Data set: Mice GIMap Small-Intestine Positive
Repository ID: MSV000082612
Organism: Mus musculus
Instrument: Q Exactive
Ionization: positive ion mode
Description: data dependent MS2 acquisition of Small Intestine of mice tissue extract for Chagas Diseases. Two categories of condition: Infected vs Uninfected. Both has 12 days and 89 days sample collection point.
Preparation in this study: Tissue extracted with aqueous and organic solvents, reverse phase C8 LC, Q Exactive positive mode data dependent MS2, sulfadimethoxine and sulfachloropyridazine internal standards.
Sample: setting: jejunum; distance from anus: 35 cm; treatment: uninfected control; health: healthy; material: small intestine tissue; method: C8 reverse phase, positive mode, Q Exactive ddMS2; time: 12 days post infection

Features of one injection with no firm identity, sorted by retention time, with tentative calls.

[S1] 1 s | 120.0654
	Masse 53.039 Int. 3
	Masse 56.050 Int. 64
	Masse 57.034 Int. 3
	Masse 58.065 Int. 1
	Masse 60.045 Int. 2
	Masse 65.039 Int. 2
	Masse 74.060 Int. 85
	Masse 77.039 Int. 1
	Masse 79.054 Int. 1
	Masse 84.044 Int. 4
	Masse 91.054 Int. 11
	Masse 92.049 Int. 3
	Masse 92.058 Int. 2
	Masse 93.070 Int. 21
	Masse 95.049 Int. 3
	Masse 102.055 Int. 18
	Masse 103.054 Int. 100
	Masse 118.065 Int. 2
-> Likely formula C4H9NO3 ([M+H]+, ion C4H10NO3+). Class: Carboxylic acids and derivatives.
Possible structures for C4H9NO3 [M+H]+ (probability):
- threonine, CC(O)C(N)C(=O)O (44%)
- O=C(O)CNCCO (7%)
- other (49%)
Assigned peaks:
- 56.050: C3H6N+ (loss of CH2O2 + H2O)
- 74.060: C3H8NO+ (loss of CH2O2)
- 102.055: C4H8NO2+ (loss of H2O)

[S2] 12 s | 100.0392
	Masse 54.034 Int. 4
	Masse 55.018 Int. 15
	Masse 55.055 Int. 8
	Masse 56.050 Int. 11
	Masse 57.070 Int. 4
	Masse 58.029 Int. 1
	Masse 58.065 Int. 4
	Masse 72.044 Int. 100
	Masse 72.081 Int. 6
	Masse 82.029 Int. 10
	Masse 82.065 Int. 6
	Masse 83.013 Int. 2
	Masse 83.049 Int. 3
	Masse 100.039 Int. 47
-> Tentatively Succinimide, O=C1CCC(=O)N1 (C4H5NO2, [M+H]+).
Possible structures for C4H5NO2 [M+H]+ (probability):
- Succinimide, O=C1CCC(=O)N1 (56%)
- 5-iminooxolan-2-one, N=C1CCC(=O)O1 (12%)
- other (32%)
Assigned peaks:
- 55.018: C3H3O+ (loss of CH3NO)
- 56.050: C3H6N+ (loss of CO2)
- 72.044: C3H6NO+ (loss of CO)
- 82.029: C4H4NO+ (loss of H2O)
- 100.039: precursor

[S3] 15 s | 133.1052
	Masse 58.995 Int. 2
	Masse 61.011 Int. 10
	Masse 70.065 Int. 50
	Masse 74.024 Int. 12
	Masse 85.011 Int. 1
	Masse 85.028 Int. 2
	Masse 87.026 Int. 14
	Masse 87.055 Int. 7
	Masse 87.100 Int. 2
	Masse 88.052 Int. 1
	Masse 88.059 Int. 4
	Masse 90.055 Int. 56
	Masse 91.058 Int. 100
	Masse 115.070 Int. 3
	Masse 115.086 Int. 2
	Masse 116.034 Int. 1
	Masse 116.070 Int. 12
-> Likely formula C6H13NO2 ([M+H]+, ion C6H14NO2+). Class: Carboxylic acids and derivatives. The selected precursor is its M+1 isotope peak.

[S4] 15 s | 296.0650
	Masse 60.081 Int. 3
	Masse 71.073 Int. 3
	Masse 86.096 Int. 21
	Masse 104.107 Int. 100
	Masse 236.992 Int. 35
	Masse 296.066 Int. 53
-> [M+K]+ of C8H20NO6P, probably Glycero-3-phosphocholine, C[N+](C)(C)CCOP(=O)([O-])OCC(O)CO. Class: Glycerophospholipids.
Possible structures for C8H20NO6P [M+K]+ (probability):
- Glycero-3-phosphocholine, C[N+](C)(C)CCOP(=O)([O-])OCC(O)CO (87%)
- other (13%)
Assigned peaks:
- 86.096: C5H12N+
- 104.107: C5H14NO+ choline
- 236.992: C5H11KO6P+ (loss of C3H9N)
- 296.066: precursor

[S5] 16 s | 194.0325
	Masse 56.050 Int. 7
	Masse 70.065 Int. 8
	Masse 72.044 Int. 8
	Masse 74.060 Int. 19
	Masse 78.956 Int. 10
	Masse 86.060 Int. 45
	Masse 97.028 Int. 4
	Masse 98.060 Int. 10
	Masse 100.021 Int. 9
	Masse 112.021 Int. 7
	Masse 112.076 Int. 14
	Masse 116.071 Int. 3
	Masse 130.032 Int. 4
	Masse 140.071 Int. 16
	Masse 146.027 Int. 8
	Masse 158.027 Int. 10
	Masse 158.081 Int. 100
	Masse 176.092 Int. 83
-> Composition C6H9KN3O2+; not identified further. Another ion of the same compound would help confirm this. Much of the strong signal is not assigned to this ion.

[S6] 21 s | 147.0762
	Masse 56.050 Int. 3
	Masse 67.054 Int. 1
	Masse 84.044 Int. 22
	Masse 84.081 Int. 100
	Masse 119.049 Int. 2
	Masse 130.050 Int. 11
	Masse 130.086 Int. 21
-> Composition C5H11N2O3+; not identified further.

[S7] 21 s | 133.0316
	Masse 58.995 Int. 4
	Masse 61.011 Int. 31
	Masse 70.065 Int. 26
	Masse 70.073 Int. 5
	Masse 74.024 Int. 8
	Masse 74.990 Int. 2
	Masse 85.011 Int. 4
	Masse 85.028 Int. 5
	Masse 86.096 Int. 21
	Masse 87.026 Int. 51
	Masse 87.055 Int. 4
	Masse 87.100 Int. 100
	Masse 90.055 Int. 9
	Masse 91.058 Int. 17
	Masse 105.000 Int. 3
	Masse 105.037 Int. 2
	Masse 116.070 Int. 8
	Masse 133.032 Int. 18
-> Neutral losses: CH2O2 to 87.026.

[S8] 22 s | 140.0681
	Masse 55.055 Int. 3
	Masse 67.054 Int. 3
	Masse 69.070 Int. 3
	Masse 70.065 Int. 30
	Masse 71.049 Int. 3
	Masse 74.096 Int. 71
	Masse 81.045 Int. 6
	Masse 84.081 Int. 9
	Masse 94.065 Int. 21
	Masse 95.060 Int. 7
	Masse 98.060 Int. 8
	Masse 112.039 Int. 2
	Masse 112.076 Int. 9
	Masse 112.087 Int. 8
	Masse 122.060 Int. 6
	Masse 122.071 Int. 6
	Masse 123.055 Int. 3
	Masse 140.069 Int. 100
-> Tentative composition C5H11NNaO2+.
